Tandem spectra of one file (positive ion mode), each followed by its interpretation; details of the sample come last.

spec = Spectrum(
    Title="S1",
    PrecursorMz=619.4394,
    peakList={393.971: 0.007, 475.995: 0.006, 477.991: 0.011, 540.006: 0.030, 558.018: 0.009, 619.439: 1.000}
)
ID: Best ion formula, uncertain: C31H64NaO10+. Another ion of the same compound would help confirm this. RT 7.2 min.

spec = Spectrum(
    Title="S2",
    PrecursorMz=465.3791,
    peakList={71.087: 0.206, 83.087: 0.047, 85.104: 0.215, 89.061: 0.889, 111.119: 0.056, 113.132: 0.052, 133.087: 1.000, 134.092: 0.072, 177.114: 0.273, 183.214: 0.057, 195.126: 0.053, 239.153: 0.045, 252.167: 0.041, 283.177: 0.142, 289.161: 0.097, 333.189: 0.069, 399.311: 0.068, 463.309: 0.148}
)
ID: Tentatively CCCCCCCCCCCCCOCCOCCOCCOCCOCCOCCO or a related isomer (C25H52O7, [M+H]+). RT 7.2 min.
Ranked candidates for C25H52O7 [M+H]+: CCCCCCCCCCCCCOCCOCCOCCOCCOCCOCCO: 0.42; CC(C)CCCCCCCCCCOCCOCCOCCOCCOCCOCCO: 0.05; none of these: 0.53
Assigned peaks: 399.311 C23H43O5+ (C2H10O2 lost); 283.177 C12H27O7+; 113.132 C8H17+; 83.087 C6H11+; 71.087 C5H11+

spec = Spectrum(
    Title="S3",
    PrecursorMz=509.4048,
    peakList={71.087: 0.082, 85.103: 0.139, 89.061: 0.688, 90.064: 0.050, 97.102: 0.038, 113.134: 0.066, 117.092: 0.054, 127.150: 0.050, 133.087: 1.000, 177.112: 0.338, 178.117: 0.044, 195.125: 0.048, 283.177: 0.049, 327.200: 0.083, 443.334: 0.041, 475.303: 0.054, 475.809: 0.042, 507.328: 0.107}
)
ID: Best ion formula, uncertain: C27H57O8+. RT 7.2 min.
Ranked candidates for C27H56O8 [M+H]+: CCCCCCCCCCCCCOCCOCCOCCOCCOCCOCCOCCO: 0.21; CC(C)CCCCCCCCCCOCCOCCOCCOCCOCCOCCOCCO: 0.04; none of these: 0.75
Assigned peaks: 443.334 C25H47O6+ (C2H10O2 lost); 327.200 C14H31O8+; 283.177 C12H27O7+; 195.125 C8H19O5+; 127.150 C9H19+; 117.092 C6H13O2+; 113.134 C8H17+; 85.103 C6H13+; 71.087 C5H11+

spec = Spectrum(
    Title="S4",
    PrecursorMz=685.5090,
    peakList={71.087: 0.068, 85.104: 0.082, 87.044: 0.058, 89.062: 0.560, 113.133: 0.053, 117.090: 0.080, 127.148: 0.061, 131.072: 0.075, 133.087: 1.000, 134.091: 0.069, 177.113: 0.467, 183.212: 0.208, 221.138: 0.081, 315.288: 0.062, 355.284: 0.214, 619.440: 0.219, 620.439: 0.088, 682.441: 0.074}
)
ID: Ion C35H73O12+, likely [M+H]+ of C35H72O12; structure open. RT 7.3 min.
Ranked candidates for C35H72O12 [M+H]+: CCCCCCCCCCCCCOCCOCCOCCOCCOCCOCCOCCOCCOCCOCCOCCO: 0.42; CC(C)CCCCCCCCCCOCCOCCOCCOCCOCCOCCOCCOCCOCCOCCOCCO: 0.05; none of these: 0.53
Assigned peaks: 619.440 C33H63O10+ (C2H10O2 lost); 355.284 C21H39O4+; 315.288 C19H39O3+; 221.138 C10H21O5+; 183.212 C13H27+; 177.113 C8H17O4+; 133.087 C6H13O3+; 127.148 C9H19+; 117.090 C6H13O2+; 113.133 C8H17+; 89.062 C4H9O2+; 87.044 C4H7O2+; 71.087 C5H11+

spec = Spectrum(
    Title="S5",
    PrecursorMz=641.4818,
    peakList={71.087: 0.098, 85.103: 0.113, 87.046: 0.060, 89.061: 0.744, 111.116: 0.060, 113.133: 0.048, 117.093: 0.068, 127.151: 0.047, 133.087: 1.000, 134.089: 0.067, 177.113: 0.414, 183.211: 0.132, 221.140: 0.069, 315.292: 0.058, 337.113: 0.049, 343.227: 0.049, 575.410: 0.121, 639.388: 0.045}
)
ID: Tentatively C13-Alcohol-10-ethoxylate, CCCCCCCCCCCCCOCCOCCOCCOCCOCCOCCOCCOCCOCCOCCO or a related isomer (C33H68O11, [M+H]+). RT 7.3 min.
Ranked candidates for C33H68O11 [M+H]+: C13-Alcohol-10-ethoxylate, CCCCCCCCCCCCCOCCOCCOCCOCCOCCOCCOCCOCCOCCOCCO: 0.34; CC(C)CCCCCCCCCCOCCOCCOCCOCCOCCOCCOCCOCCOCCOCCO: 0.03; none of these: 0.63
Assigned peaks: 575.410 C31H59O9+ (C2H10O2 lost); 343.227 C22H31O3+; 315.292 C19H39O3+; 221.140 C10H21O5+; 183.211 C13H27+; 177.113 C8H17O4+; 133.087 C6H13O3+; 117.093 C6H13O2+; 113.133 C8H17+; 111.116 C8H15+; 89.061 C4H9O2+; 87.046 C4H7O2+; 71.087 C5H11+

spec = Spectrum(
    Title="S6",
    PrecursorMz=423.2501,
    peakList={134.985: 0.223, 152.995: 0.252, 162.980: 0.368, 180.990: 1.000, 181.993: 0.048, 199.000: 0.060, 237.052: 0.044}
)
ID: Tentatively dibutyl 2-dibutoxyphosphorylbutanedioate, CCCCOC(=O)CC(C(=O)OCCCC)P(=O)(OCCCC)OCCCC (C20H39O7P, [M+H]+). Class: Organic phosphonic acids and derivatives. RT 7.4 min.
Ranked candidates for C20H39O7P [M+H]+: dibutyl 2-dibutoxyphosphorylbutanedioate, CCCCOC(=O)CC(C(=O)OCCCC)P(=O)(OCCCC)OCCCC: 0.64; none of these: 0.36
Assigned peaks: 237.052 C8H14O6P+; 199.000 C4H8O7P+; 180.990 C4H6O6P+; 162.980 C4H4O5P+; 152.995 C3H6O5P+; 134.985 C3H4O4P+

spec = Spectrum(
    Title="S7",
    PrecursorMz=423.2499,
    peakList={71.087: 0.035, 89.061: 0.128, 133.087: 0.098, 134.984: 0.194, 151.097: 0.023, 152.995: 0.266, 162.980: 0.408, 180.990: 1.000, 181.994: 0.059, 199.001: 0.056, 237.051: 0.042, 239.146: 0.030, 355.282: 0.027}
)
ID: Tentatively dibutyl 2-dibutoxyphosphorylbutanedioate, CCCCOC(=O)CC(C(=O)OCCCC)P(=O)(OCCCC)OCCCC (C20H39O7P, [M+H]+). RT 7.4 min.
Ranked candidates for C20H39O7P [M+H]+: dibutyl 2-dibutoxyphosphorylbutanedioate, CCCCOC(=O)CC(C(=O)OCCCC)P(=O)(OCCCC)OCCCC: 0.63; none of these: 0.37
Assigned peaks: 237.051 C8H14O6P+; 180.990 C4H6O6P+; 162.980 C4H4O5P+; 152.995 C3H6O5P+; 134.984 C3H4O4P+; 133.087 C6H13O3+; 89.061 C4H9O2+

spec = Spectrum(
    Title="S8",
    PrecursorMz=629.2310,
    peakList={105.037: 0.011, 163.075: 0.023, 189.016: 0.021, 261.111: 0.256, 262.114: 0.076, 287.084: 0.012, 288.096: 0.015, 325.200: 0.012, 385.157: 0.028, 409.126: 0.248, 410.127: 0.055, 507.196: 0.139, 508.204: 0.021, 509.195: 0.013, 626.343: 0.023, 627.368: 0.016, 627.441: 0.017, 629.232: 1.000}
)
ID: Best ion formula, uncertain: C34H38NaO10+. RT 7.6 min.
Assigned peaks: 629.232 C34H38NaO10+ (precursor); 385.157 C27H22NaO+; 163.075 C10H11O2+

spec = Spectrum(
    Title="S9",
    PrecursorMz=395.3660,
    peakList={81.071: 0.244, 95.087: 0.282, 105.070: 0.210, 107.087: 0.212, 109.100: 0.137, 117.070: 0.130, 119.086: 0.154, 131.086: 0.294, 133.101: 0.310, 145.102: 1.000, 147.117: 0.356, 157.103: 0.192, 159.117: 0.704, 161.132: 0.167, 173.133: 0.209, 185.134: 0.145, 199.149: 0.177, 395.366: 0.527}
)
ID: Best ion formula, uncertain: C29H47+. Class: Steroids and steroid derivatives. RT 7.6 min.
Ranked candidates: Ikshusterol, CCC(CCC(C)C1CCC2C3C(O)C=C4CC(O)CCC4(C)C3CCC12C)C(C)C as [M+H-2H2O]+: 0.19; Stigmast-4-ene-3,6-diol, CCC(CCC(C)C1CCC2C3CC(O)C4=CC(O)CCC4(C)C3CCC12C)C(C)C as [M+H-2H2O]+: 0.04; CCC(CCC(C)C1CCC2C3C=CC4=CC=CCC4(C)C3CCC12C)C(C)C as [M+H]+: 0.04; none of these: 0.73
Assigned peaks: 395.366 C29H47+ (precursor); 199.149 C15H19+; 185.134 C14H17+; 173.133 C13H17+; 161.132 C12H17+; 159.117 C12H15+; 157.103 C12H13+; 147.117 C11H15+; 145.102 C11H13+; 133.101 C10H13+; 131.086 C10H11+; 119.086 C9H11+; 117.070 C9H9+; 109.100 C8H13+; 107.087 C8H11+; 105.070 C8H9+; 95.087 C7H11+; 81.071 C6H9+

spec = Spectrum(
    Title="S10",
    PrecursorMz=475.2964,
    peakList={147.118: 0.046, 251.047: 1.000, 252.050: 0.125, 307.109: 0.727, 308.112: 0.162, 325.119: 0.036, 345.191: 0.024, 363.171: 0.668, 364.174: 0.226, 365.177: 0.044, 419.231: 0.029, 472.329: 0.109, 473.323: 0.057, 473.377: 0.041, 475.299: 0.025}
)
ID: Tentatively bis(2,4-ditert-butylphenyl) hydrogen phosphate, CC(C)(C)c1ccc(OP(=O)(O)Oc2ccc(C(C)(C)C)cc2C(C)(C)C)c(C(C)(C)C)c1 (C28H43O4P, [M+H]+). Class: Organic phosphoric acids and derivatives. RT 7.9 min.
Ranked candidates for C28H43O4P [M+H]+: bis(2,4-ditert-butylphenyl) hydrogen phosphate, CC(C)(C)c1ccc(OP(=O)(O)Oc2ccc(C(C)(C)C)cc2C(C)(C)C)c(C(C)(C)C)c1: 0.56; none of these: 0.44
Assigned peaks: 475.299 C28H44O4P+ (precursor); 363.171 C20H28O4P+; 307.109 C16H20O4P+; 147.118 C11H15+

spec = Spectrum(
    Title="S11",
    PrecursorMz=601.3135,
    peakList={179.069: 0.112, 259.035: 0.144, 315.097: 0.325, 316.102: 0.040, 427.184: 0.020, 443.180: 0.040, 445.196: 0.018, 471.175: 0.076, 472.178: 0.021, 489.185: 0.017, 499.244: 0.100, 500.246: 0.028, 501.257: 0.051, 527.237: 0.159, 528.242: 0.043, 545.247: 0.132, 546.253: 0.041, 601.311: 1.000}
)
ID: Ion C28H51NaO10P+, likely [M+Na]+ of C28H51O10P; structure open. RT 8.1 min.
Assigned peaks: 601.311 C28H51NaO10P+ (precursor); 545.247 C24H43NaO10P+ (C4H8 lost); 527.237 C24H41NaO9P+ (C4H10O lost); 489.185 C20H35NaO10P+; 471.175 C20H33NaO9P+; 443.180 C19H33NaO8P+; 427.184 C19H33NaO7P+

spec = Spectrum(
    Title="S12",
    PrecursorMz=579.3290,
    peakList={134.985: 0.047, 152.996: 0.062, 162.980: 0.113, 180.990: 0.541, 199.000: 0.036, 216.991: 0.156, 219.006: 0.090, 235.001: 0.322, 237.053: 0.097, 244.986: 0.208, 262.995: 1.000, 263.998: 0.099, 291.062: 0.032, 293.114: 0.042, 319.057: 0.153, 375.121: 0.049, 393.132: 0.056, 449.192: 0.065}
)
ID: Best ion formula, uncertain: C28H52O10P+. RT 8.1 min.
Assigned peaks: 449.192 C20H34O9P+; 393.132 C16H26O9P+; 293.114 C12H22O6P+; 244.986 C8H6O7P+; 216.991 C7H6O6P+; 180.990 C4H6O6P+; 162.980 C4H4O5P+; 152.996 C3H6O5P+; 134.985 C3H4O4P+

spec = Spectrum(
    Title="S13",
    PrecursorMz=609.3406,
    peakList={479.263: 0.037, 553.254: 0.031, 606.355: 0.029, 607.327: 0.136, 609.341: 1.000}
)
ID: Likely siloxane background ion. A better scan would help confirm this. RT 8.5 min.

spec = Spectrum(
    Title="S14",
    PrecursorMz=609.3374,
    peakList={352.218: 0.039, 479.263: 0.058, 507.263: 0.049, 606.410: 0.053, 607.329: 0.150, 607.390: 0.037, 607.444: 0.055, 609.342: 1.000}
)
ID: Likely siloxane background ion. A better scan would help confirm this. RT 8.6 min.

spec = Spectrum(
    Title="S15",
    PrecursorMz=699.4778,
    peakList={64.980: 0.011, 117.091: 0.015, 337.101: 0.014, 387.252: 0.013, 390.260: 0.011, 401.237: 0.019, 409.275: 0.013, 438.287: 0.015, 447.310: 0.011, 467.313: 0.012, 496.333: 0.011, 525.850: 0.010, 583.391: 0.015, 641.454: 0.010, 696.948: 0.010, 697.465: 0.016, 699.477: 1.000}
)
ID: Best ion formula, uncertain: C40H68NaO8+. A better scan would help confirm this. RT 8.8 min.
Assigned peaks: 699.477 C40H68NaO8+ (precursor); 467.313 C28H44NaO4+; 409.275 C25H38NaO3+; 401.237 C24H33O5+; 117.091 C6H13O2+

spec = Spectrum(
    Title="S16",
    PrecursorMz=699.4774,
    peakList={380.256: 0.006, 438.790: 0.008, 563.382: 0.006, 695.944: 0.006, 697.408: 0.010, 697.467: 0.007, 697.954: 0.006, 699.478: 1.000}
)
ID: Best ion formula, uncertain: C40H68NaO8+. A better scan would help confirm this. RT 8.9 min.

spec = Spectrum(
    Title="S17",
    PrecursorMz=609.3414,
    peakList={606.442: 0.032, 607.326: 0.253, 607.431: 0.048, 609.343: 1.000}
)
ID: Best ion formula, uncertain: C34H50NaO8+. RT 8.9 min.

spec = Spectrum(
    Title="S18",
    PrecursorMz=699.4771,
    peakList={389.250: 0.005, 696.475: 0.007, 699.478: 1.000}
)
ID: Best ion formula, uncertain: C40H68NaO8+. A better scan would help confirm this. RT 8.9 min.

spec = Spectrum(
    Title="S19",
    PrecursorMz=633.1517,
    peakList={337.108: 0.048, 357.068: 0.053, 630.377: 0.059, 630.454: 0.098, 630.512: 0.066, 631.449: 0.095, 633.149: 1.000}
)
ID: Likely siloxane background ion. A better scan would help confirm this. RT 9.0 min.

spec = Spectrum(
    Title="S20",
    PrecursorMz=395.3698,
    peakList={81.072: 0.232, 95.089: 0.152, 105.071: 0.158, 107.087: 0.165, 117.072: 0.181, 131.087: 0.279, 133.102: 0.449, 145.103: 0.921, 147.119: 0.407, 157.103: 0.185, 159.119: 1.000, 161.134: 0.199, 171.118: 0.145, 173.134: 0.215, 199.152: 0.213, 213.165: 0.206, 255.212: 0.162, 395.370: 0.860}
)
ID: Best ion formula, uncertain: C29H47+. RT 9.1 min.
Ranked candidates: Ikshusterol, CCC(CCC(C)C1CCC2C3C(O)C=C4CC(O)CCC4(C)C3CCC12C)C(C)C as [M+H-2H2O]+: 0.19; Stigmast-4-ene-3,6-diol, CCC(CCC(C)C1CCC2C3CC(O)C4=CC(O)CCC4(C)C3CCC12C)C(C)C as [M+H-2H2O]+: 0.04; CCC(CCC(C)C1CCC2C3C=CC4=CC=CCC4(C)C3CCC12C)C(C)C as [M+H]+: 0.04; none of these: 0.73
Assigned peaks: 395.370 C29H47+ (precursor); 255.212 C19H27+; 213.165 C16H21+; 173.134 C13H17+; 171.118 C13H15+; 161.134 C12H17+; 159.119 C12H15+; 157.103 C12H13+; 147.119 C11H15+; 145.103 C11H13+; 133.102 C10H13+; 131.087 C10H11+; 117.072 C9H9+; 107.087 C8H11+; 105.071 C8H9+; 81.072 C6H9+

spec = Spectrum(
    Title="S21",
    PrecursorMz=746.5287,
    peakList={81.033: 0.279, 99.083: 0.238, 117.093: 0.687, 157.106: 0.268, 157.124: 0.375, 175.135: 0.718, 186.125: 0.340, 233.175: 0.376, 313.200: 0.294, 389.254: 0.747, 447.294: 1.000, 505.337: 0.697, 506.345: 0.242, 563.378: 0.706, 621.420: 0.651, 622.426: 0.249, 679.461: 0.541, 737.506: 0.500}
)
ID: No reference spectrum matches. No confident formula. Small ions: 157.124 C9H17O2+. RT 9.3 min.

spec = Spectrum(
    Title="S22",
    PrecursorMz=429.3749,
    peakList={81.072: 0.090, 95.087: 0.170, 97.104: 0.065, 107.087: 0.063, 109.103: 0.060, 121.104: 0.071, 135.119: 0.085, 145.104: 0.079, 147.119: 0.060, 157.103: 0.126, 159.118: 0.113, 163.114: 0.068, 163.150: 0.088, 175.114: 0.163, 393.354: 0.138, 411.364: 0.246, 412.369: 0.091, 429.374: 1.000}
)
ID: Tentatively CCC(CCC(C)C1CCC2C3C(=O)C=C4CC(O)CCC4(C)C3CCC12C)C(C)C or a related isomer (C29H48O2, [M+H]+). RT 9.3 min.
Ranked candidates for C29H48O2 [M+H]+: CCC(CCC(C)C1CCC2C3C(=O)C=C4CC(O)CCC4(C)C3CCC12C)C(C)C: 0.24; 6alpha-hydroxystigmast-4-en-3-one, CCC(CCC(C)C1CCC2C3CC(O)C4=CC(=O)CCC4(C)C3CCC12C)C(C)C: 0.10; CCC(CCC(C)C1CCC2C3C(C=O)=C4CC(O)CCC4(C)C3CCC12C)C(C)C: 0.05; none of these: 0.61
Assigned peaks: 429.374 C29H49O2+ (precursor); 411.364 C29H47O+ (H2O lost); 393.354 C29H45+ (2 H2O lost); 175.114 C12H15O+; 163.150 C12H19+; 159.118 C12H15+; 157.103 C12H13+; 135.119 C10H15+; 109.103 C8H13+; 107.087 C8H11+; 95.087 C7H11+

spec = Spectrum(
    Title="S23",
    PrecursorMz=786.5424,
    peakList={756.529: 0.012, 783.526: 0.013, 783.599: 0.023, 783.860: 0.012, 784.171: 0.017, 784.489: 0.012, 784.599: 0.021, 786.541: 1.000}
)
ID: Best ion formula, uncertain: C44H78NNaO7P+. Another ion of the same compound would help confirm this. RT 9.4 min.

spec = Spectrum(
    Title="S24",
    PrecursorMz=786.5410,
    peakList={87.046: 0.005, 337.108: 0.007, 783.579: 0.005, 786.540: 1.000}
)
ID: Best ion formula, uncertain: C44H78NNaO7P+. Another ion of the same compound would help confirm this. RT 9.5 min.

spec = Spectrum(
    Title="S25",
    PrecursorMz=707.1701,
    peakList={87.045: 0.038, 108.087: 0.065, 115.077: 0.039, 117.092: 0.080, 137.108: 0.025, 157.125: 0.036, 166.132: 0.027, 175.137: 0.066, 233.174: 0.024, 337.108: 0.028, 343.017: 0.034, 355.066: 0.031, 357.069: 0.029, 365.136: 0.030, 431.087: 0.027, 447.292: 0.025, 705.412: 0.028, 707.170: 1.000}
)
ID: Likely siloxane background ion. A better scan would help confirm this. RT 9.5 min.

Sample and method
Source: Homo sapiens
Mass spectrometer: maXis
Run details: method: C18 RP-UHPLC, positive, Bruker maXis Impact; material: rectal swab; clinical group: pregnant; treatment: after probiotic supplement
Data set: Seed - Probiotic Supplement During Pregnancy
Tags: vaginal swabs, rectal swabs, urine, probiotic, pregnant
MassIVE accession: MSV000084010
